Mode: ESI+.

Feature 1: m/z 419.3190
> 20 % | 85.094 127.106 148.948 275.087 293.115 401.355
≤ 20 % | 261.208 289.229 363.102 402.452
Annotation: The ion is C26H43O4+. A better scan would help confirm this. Much of the strong signal is not assigned to this ion. RT 54.7 min.

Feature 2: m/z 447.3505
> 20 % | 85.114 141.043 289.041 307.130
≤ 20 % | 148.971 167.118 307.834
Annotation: Ion formula probably C28H47O4+. A better scan would help confirm this. Much of the strong signal is not assigned to this ion. RT 57.0 min.

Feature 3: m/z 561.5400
> 20 % | 280.214 526.506 544.513 [C36H66NO2+ loss of NH3]
≤ 20 % | 282.261 527.520 543.691
Annotation: Ion C36H69N2O2+, likely [M+H]+ of C36H68N2O2; structure open. A better scan would help confirm this. RT 57.2 min.

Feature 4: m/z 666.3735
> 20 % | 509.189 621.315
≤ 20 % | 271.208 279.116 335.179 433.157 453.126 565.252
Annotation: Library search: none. Tentative formulas, best first: C29H57NNaO14+, score 0.17. Losses from the precursor: C2H7N to 621.315. RT 56.9 min.

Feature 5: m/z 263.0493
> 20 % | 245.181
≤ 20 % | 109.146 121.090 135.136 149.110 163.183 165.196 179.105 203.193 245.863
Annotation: Ion formula probably C13H12O4P+. A better scan would help confirm this. Much of the strong signal is not assigned to this ion. RT 55.6 min.

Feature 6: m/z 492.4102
> 20 % | 95.086 [C7H11+] 97.102 [C7H13+] 109.102 [C8H13+] 111.118 [C8H15+] 121.102 [C9H13+] 123.118 [C9H15+] 135.117 [C10H15+] 137.134 [C10H17+] 393.413 [C27H53O+ loss of C3HNO3] 492.415
Annotation: Ion formula probably C30H54NO4+. This spectrum alone may not be enough to confirm it. RT 56.6 min.

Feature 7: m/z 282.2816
> 20 % | 247.244 [C18H31+ loss of H2O + NH3] 265.255 [C18H33O+ loss of NH3] 282.281 [C18H36NO+ (precursor)]
≤ 20 % | 95.086 [C7H11+ loss of C11H25NO] 97.102 [C7H13+ loss of C11H23NO] 111.118 [C8H15+ loss of C10H21NO] 114.092 [C6H12NO+ loss of C12H24] 128.108 [C7H14NO+ loss of C11H22] 135.118 [C10H15+ loss of C8H21NO] 149.134 [C11H17+ loss of C7H19NO]
Annotation: Tentatively the lipid FA 18:1 amide (C18H35NO, [M+H]+). RT 54.6 min.

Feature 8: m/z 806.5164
> 20 % | 152.008 [C3H3N3NaO3+] 184.075 [C10H11NNaO+] 219.176 [C15H23O+] 241.158 [C15H22NaO+] 370.177 [C18H25N3NaO4+] 588.346 806.514 [C48H69N3NaO6+ (precursor)]
Annotation: Tentatively CC(C)Cc1cc(Cn2c(=O)n(Cc3cc(CC(C)C)c(O)c(C(C)(C)C)c3)c(=O)n(Cc3cc(CC(C)C)c(O)c(C(C)(C)C)c3)c2=O)cc(C(C)(C)C)c1O or a related isomer (C48H69N3O6, [M+Na]+). RT 55.0 min.
Structure candidates for C48H69N3O6 [M+Na]+, most likely first: Irganox 3114, CC(C)(C)c1cc(Cn2c(=O)n(Cc3cc(C(C)(C)C)c(O)c(C(C)(C)C)c3)c(=O)n(Cc3cc(C(C)(C)C)c(O)c(C(C)(C)C)c3)c2=O)cc(C(C)(C)C)c1O: 30% | CC(C)Cc1cc(Cn2c(=O)n(Cc3cc(CC(C)C)c(O)c(C(C)(C)C)c3)c(=O)n(Cc3cc(CC(C)C)c(O)c(C(C)(C)C)c3)c2=O)cc(C(C)(C)C)c1O: 3% | none of these: 67%

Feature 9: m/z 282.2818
> 20 % | 247.244 [C18H31+ loss of H2O + NH3] 265.255 [C18H33O+ loss of NH3] 282.281 [C18H36NO+ (precursor)]
≤ 20 % | 95.086 [C7H11+ loss of C11H25NO] 97.102 [C7H13+ loss of C11H23NO] 111.118 [C8H15+ loss of C10H21NO] 114.092 [C6H12NO+ loss of C12H24] 128.108 [C7H14NO+ loss of C11H22] 135.118 [C10H15+ loss of C8H21NO] 149.134 [C11H17+ loss of C7H19NO]
Annotation: Tentatively the lipid FA 18:1 amide (C18H35NO, [M+H]+). RT 56.7 min.

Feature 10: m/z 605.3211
> 20 % | 271.195 279.082 [C21H11O+] 335.157 [C15H29O4P2+] 493.205 549.244
≤ 20 % | 215.096 223.039 241.071 243.170 297.120
Annotation: Likely Bis (2,4-di-tert-butylphenyl) pentaerythritol diphosphite, CC(C)(C)c1ccc(OP2OCC3(CO2)COP(Oc2ccc(C(C)(C)C)cc2C(C)(C)C)OC3)c(C(C)(C)C)c1 (C33H50O6P2, [M+H]+). A better scan would help confirm this. RT 54.4 min.
Structure candidates for C33H50O6P2 [M+H]+, most likely first: Bis (2,4-di-tert-butylphenyl) pentaerythritol diphosphite, CC(C)(C)c1ccc(OP2OCC3(CO2)COP(Oc2ccc(C(C)(C)C)cc2C(C)(C)C)OC3)c(C(C)(C)C)c1: 73% | none of these: 27%

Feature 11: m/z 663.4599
> 20 % | 495.270 [C30H40O4P+ loss of C12H24] 551.332 [C34H48O4P+ loss of C8H16] 607.395 [C38H56O4P+ loss of C4H8]
≤ 20 % | 439.206 [C26H32O4P+]
Annotation: Likely Tris(2,4-di-tert-butylphenyl)phosphate, CC(C)(C)c1ccc(OP(=O)(Oc2ccc(C(C)(C)C)cc2C(C)(C)C)Oc2ccc(C(C)(C)C)cc2C(C)(C)C)c(C(C)(C)C)c1 (C42H63O4P, [M+H]+). Likely class: Organic phosphoric acids and derivatives. RT 56.1 min.
Structure candidates for C42H63O4P [M+H]+, most likely first: Tris(2,4-di-tert-butylphenyl)phosphate, CC(C)(C)c1ccc(OP(=O)(Oc2ccc(C(C)(C)C)cc2C(C)(C)C)Oc2ccc(C(C)(C)C)cc2C(C)(C)C)c(C(C)(C)C)c1: 80% | tris(3,5-ditert-butylphenyl) phosphate, CC(C)(C)c1cc(OP(=O)(Oc2cc(C(C)(C)C)cc(C(C)(C)C)c2)Oc2cc(C(C)(C)C)cc(C(C)(C)C)c2)cc(C(C)(C)C)c1: 4% | none of these: 16%

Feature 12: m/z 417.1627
> 20 % | 117.011 147.022 [C5H8O3P+] 165.032 229.004 [C5H11O6P2+ loss of C14H20] 361.099 [C15H23O6P2+ loss of C4H8] 417.162 [C19H31O6P2+ (precursor)]
≤ 20 % | 147.118 [C11H15+] 210.993 [C5H9O5P2+] 305.036 [C11H15O6P2+ loss of C8H16] 331.089 [C14H21O5P2+ loss of C5H10O]
Annotation: Tentatively CC(C)(C)c1ccc(OP2OCC3(COP(O)OC3)CO2)c(C(C)(C)C)c1 or a related isomer (C19H30O6P2, [M+H]+). RT 56.2 min.
Structure candidates for C19H30O6P2 [M+H]+, most likely first: CC(C)(C)c1ccc(OP2OCC3(COP(O)OC3)CO2)c(C(C)(C)C)c1: 35% | CC(C)(C)c1cccc(C(C)(C)C)c1OP1OCC2(COP(O)OC2)CO1 (in silico): 3% | none of these: 62%

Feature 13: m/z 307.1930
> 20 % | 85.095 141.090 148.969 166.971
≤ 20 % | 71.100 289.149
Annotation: The ion is C18H27O4+. A better scan would help confirm this. Much of the strong signal is not assigned to this ion. RT 56.9 min.

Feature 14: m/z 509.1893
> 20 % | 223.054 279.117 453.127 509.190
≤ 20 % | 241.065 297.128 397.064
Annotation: Likely metal adduct ion. RT 54.7 min.

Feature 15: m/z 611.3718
> 20 % | 499.244 [C32H36O3P+ loss of C8H16] 555.306 [C36H44O3P+ loss of C4H8]
≤ 20 % | 443.180 [C28H28O3P+ loss of C12H24]
Annotation: Ion formula probably C40H52O3P+. RT 55.1 min.
Structure candidates for C40H51O3P [M+H]+, most likely first: CC(C)(C)c1ccc(OP(Oc2ccc(-c3ccccc3)cc2)Oc2ccc(C(C)(C)C)cc2C(C)(C)C)c(C(C)(C)C)c1 (in silico): 10% | none of these: 90%

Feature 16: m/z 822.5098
> 20 % | 164.008 [C4H3N3NaO3+] 219.176 [C15H23O+] 282.149 [C16H21NNaO2+] 325.155 [C17H22N2NaO3+] 368.161 [C18H23N3NaO4+] 386.172 [C18H25N3NaO5+] 586.330 822.510 [C48H69N3NaO7+ (precursor)]
≤ 20 % | 241.158 [C15H22NaO+] 604.341
Annotation: Ion C48H69N3NaO7+, likely [M+Na]+ of C48H69N3O7; structure open. RT 56.2 min.
Structure candidates for C48H69N3O7 [M+Na]+, most likely first: CC(C)(C)c1cc(Cn2c(=O)n(Cc3cc(C(C)(C)C)c(O)c(C(C)(C)C)c3)c(=O)n(Cc3cc(C(C)(C)C)c(O)c(C(C)(C)CO)c3)c2=O)cc(C(C)(C)C)c1O (in silico): 7% | CC(C)(C)c1cc(Cn2c(=O)n(Cc3cc(C(C)(C)C)c(O)c(C(C)(C)C)c3)c(=O)n(C(O)c3cc(C(C)(C)C)c(O)c(C(C)(C)C)c3)c2=O)cc(C(C)(C)C)c1O (in silico): 4% | CC(C)(C)c1cc(Cn2c(=O)n(Cc3cc(C(C)(C)C)c(O)c(C(C)(C)C)c3)c(=O)n(Cc3cc(C(C)(C)C)c(O)c(C(C)(C)C)c3O)c2=O)cc(C(C)(C)C)c1O (in silico): 4% | none of these: 85%

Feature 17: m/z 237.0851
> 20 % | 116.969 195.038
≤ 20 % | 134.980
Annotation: Reads as calcium adduct ion (CaC8H21O3S+). RT 56.4 min.

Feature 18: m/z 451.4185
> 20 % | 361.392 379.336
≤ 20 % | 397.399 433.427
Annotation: The ion is C29H55O3+. A better scan would help confirm this. Much of the strong signal is not assigned to this ion. RT 55.3 min.

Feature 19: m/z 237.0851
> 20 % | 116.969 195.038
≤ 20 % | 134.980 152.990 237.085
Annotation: Reads as calcium adduct ion (CaC8H21O3S+). RT 55.2 min.

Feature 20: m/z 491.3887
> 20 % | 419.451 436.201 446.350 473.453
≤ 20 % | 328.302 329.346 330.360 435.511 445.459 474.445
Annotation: Ion formula probably C29H51N2O4+. A better scan would help confirm this. RT 55.9 min.

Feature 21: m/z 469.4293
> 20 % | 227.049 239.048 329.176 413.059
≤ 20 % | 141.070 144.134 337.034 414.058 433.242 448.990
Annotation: Ion formula probably C29H57O4+. Another ion of the same compound would help confirm this. RT 55.2 min.

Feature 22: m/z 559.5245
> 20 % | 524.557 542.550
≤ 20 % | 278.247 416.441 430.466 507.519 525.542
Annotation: Ion formula probably C36H67N2O2+. A better scan would help confirm this. Much of the strong signal is not assigned to this ion. RT 56.7 min.

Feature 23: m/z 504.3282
> 20 % | 375.175 [C21H28O4P+ loss of C8H19N] 431.238 [C25H36O4P+ loss of C4H11N] 487.301 [C29H44O4P+ loss of NH3]
≤ 20 % | 108.045 238.121 [C9H21NO4P+] 319.112 [C17H20O4P+ loss of C12H27N]
Annotation: Ion formula probably C29H47NO4P+. RT 55.5 min.
Structure candidates for C29H43O4P [M+NH4]+, most likely first: CC(C)(C)c1cc2c(c(C(C)(C)C)c1)OP(=O)(O)Oc1c(cc(C(C)(C)C)cc1C(C)(C)C)C2: 47% | none of these: 53%

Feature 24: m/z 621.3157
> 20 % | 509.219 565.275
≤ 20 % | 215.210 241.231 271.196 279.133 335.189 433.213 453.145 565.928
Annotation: The ion is C33H51O7P2+. A better scan would help confirm this. RT 54.4 min.

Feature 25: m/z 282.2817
> 20 % | 247.244 [C18H31+ loss of H2O + NH3] 265.255 [C18H33O+ loss of NH3] 282.282 [C18H36NO+ (precursor)]
≤ 20 % | 95.086 [C7H11+ loss of C11H25NO] 97.102 [C7H13+ loss of C11H23NO] 111.118 [C8H15+ loss of C10H21NO] 114.092 [C6H12NO+ loss of C12H24] 128.108 [C7H14NO+ loss of C11H22] 135.118 [C10H15+ loss of C8H21NO] 149.134 [C11H17+ loss of C7H19NO]
Annotation: Tentatively the lipid FA 18:1 amide (C18H35NO, [M+H]+). RT 55.6 min.

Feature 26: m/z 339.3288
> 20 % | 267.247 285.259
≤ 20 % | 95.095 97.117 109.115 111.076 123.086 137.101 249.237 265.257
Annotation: The ion is C22H43O2+. A better scan would help confirm this. Much of the strong signal is not assigned to this ion. RT 54.8 min.

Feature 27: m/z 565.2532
> 20 % | 215.145 [C15H19O+] 223.053 [C11H12O3P+] 271.208 [C19H27O+] 279.116 [C15H20O3P+] 335.179 [C19H28O3P+] 453.127 [C21H27O7P2+ loss of C8H16] 509.189 [C25H35O7P2+ loss of C4H8] 565.251 [C29H43O7P2+ (precursor)]
≤ 20 % | 159.082 [C11H11O+] 377.095 [C15H23O7P2+ loss of C14H20]
Annotation: Ion formula probably C29H43O7P2+. RT 54.1 min.

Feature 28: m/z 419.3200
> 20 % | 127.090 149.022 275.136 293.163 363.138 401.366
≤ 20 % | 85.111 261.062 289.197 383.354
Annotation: Ion formula probably C26H43O4+. A better scan would help confirm this. Much of the strong signal is not assigned to this ion. RT 55.8 min.

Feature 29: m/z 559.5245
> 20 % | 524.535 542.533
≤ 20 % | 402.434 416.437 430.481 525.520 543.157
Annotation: Ion formula probably C36H67N2O2+. A better scan would help confirm this. Much of the strong signal is not assigned to this ion. RT 54.2 min.

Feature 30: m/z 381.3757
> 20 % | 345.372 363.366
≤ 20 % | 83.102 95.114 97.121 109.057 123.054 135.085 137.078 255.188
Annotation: Tentatively the lipid FA 25:1 (C25H48O2, [M+H]+). RT 54.1 min.

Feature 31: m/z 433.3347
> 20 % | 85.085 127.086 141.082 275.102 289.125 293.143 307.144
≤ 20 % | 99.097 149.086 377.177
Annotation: Ion formula probably C25H46NaO4+. Another ion of the same compound would help confirm this. Much of the strong signal is not assigned to this ion. RT 56.2 min.

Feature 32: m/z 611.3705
> 20 % | 499.244 [C32H36O3P+ loss of C8H16] 555.306 [C36H44O3P+ loss of C4H8]
≤ 20 % | 443.181 [C28H28O3P+ loss of C12H24]
Annotation: Ion formula probably C40H52O3P+. RT 56.6 min.
Structure candidates for C40H51O3P [M+H]+, most likely first: CC(C)(C)c1ccc(OP(Oc2ccc(-c3ccccc3)cc2)Oc2ccc(C(C)(C)C)cc2C(C)(C)C)c(C(C)(C)C)c1 (in silico): 10% | none of these: 90%

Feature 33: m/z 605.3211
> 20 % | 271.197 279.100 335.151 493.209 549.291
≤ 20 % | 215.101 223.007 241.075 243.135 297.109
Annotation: The ion is C33H51O6P2+. A better scan would help confirm this. RT 55.4 min.

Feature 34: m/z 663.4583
> 20 % | 495.270 [C30H40O4P+ loss of C12H24] 551.332 [C34H48O4P+ loss of C8H16] 607.395 [C38H56O4P+ loss of C4H8]
≤ 20 % | 217.020 439.207 [C26H32O4P+] 469.332
Annotation: Likely Tris(2,4-di-tert-butylphenyl)phosphate, CC(C)(C)c1ccc(OP(=O)(Oc2ccc(C(C)(C)C)cc2C(C)(C)C)Oc2ccc(C(C)(C)C)cc2C(C)(C)C)c(C(C)(C)C)c1 (C42H63O4P, [M+H]+). Likely class: Organic phosphoric acids and derivatives. RT 57.1 min.
Structure candidates for C42H63O4P [M+H]+, most likely first: Tris(2,4-di-tert-butylphenyl)phosphate, CC(C)(C)c1ccc(OP(=O)(Oc2ccc(C(C)(C)C)cc2C(C)(C)C)Oc2ccc(C(C)(C)C)cc2C(C)(C)C)c(C(C)(C)C)c1: 80% | tris(3,5-ditert-butylphenyl) phosphate, CC(C)(C)c1cc(OP(=O)(Oc2cc(C(C)(C)C)cc(C(C)(C)C)c2)Oc2cc(C(C)(C)C)cc(C(C)(C)C)c2)cc(C(C)(C)C)c1: 4% | none of these: 16%

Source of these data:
Organism or sample type: Mus musculus
Mass spectrometer: LTQ Orbitrap Velos
Study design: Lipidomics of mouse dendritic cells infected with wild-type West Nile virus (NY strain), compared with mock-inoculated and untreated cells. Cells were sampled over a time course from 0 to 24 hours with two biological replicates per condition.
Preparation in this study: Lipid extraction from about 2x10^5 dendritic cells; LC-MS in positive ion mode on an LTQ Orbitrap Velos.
Sample metadata: time: 4 h; method: lipidomics, positive mode, LTQ Orbitrap Velos; treatment: mock inoculum; material: dendritic cells
Study: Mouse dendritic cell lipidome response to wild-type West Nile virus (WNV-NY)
